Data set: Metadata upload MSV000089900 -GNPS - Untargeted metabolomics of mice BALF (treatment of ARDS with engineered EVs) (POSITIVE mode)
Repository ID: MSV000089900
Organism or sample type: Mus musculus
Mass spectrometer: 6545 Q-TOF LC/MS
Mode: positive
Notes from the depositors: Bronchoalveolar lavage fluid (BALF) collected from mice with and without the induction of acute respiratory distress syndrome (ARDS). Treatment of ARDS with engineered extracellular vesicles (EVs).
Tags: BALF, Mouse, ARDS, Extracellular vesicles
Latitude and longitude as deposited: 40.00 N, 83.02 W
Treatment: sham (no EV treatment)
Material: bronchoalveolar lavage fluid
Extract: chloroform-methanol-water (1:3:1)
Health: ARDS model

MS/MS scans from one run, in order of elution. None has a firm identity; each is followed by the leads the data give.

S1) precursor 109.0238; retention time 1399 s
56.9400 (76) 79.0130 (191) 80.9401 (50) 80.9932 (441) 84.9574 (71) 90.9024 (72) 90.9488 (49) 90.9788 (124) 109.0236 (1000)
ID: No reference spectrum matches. No formula scored well. Mass differences fit C2H4 to 80.9932, CH2O to 79.0130.

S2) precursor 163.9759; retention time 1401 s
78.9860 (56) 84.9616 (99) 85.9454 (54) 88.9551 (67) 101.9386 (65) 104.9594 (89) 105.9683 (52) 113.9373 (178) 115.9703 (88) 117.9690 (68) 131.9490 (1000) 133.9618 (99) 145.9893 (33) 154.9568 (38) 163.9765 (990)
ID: Reads as inorganic or metal-containing ion.

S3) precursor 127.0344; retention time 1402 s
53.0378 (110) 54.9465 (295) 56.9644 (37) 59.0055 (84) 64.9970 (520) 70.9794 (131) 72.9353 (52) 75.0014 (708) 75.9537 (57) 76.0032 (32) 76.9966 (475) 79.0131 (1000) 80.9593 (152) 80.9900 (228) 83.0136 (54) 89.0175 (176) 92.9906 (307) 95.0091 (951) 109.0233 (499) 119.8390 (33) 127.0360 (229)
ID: Likely magnesium adduct ion: MgC3H7N2O2+.

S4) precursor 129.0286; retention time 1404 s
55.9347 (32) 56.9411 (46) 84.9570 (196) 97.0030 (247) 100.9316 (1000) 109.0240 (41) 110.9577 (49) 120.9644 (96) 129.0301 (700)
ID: Reads as inorganic or metal-containing ion.

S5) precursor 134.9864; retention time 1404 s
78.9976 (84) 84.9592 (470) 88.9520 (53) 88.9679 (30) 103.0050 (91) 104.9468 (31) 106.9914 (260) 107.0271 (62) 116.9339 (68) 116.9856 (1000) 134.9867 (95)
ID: Reads as inorganic or metal-containing ion.

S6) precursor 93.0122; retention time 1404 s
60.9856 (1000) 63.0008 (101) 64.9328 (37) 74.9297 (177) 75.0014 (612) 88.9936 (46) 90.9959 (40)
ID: Likely formula CH4N2OS ([M+H]+, ion CH5N2OS+).
Ranked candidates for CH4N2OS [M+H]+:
hydroxythiourea, NC(=S)NO: 0.07
diazenyl-methyl-oxidosulfanium, C[S+]([O-])N=N: 0.07
hydroxy (1E)-N-aminomethanimidothioate, NN=CSO: 0.04
hydroxy carbamimidothioate, N=C(N)SO: 0.03
methoxysulfanyldiazene, COSN=N: 0.03
none of these: 0.76

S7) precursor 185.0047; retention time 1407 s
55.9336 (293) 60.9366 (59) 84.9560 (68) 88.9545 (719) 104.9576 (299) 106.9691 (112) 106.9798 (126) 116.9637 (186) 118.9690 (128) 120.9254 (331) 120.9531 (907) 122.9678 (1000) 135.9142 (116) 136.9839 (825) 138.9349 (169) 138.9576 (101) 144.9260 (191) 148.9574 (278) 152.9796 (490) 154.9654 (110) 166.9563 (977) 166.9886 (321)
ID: Reads as inorganic or metal-containing ion.

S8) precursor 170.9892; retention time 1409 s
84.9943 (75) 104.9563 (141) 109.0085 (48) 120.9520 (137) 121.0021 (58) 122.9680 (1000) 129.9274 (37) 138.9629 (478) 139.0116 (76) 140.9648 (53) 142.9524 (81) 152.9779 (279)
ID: Reads as inorganic or metal-containing ion.

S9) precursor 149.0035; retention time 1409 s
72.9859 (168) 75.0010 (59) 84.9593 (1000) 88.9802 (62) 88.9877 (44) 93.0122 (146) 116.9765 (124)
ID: Reads as inorganic or metal-containing ion.

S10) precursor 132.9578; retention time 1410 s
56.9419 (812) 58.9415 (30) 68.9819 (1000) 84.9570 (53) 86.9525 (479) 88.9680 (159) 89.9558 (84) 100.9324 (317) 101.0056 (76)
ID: Reads as inorganic or metal-containing ion.

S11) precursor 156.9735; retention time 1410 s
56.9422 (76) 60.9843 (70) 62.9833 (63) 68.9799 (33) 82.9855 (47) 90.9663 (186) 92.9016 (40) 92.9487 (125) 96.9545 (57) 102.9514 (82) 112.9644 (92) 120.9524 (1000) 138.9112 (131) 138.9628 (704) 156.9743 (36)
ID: Reads as inorganic or metal-containing ion.

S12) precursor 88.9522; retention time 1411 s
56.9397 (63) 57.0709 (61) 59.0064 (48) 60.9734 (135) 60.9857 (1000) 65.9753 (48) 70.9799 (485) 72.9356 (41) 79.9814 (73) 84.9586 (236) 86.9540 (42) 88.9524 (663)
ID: Reads as inorganic or metal-containing ion.

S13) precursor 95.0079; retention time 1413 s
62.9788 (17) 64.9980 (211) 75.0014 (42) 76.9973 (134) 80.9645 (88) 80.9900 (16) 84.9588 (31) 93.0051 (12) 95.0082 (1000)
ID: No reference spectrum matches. No formula scored well. Mass differences fit H2O to 76.9973, HF to 75.0014, CH2O to 64.9980.

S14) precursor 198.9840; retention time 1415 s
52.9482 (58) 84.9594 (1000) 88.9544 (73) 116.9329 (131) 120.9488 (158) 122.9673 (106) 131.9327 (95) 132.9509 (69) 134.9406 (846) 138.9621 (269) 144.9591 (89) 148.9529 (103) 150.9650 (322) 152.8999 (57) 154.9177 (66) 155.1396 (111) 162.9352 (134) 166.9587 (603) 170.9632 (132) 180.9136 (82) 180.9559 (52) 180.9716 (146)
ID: Reads as inorganic or metal-containing ion.

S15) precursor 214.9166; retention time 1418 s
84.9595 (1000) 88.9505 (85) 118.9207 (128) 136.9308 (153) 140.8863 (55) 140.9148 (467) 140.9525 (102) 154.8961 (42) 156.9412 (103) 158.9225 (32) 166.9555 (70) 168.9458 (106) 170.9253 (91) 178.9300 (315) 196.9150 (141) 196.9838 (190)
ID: Reads as inorganic or metal-containing ion.
